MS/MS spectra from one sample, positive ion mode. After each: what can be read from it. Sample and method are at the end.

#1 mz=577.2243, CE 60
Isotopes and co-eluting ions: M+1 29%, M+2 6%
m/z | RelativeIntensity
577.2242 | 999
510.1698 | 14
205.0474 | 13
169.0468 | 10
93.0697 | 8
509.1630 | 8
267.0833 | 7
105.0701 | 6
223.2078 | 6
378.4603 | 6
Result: Losses from the precursor: C5H8 to 509.1630. Ion formula probably C27H38NaO12+. Estimated probability 0.81. RT 7.4 min.

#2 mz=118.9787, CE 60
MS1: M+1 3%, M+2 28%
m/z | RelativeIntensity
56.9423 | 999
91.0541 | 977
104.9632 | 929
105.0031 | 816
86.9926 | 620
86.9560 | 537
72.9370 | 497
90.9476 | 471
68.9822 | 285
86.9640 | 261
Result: Reads as inorganic or metal-containing ion. Estimated probability 0.80. RT 7.4 min.

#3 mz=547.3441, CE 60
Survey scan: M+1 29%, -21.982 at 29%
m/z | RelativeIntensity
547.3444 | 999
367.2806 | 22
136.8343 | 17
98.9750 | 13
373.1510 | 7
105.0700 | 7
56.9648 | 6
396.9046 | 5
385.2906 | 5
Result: Losses from the precursor: C6H10O5 to 385.2906, C6H12O6 to 367.2806. Low-mass fragments fit 105.0700 C8H9+. No confident formula. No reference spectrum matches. RT 7.4 min.

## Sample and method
Mass spectrometer: Thermo Q Exactive Orbitrap
Run type: pooled QC
Method: positive mode
Run details: chromatography: Reversed phase; ACQUITY UPLC BEH C18 (100 x 2.1mm,1.7um); material: Plant
Study: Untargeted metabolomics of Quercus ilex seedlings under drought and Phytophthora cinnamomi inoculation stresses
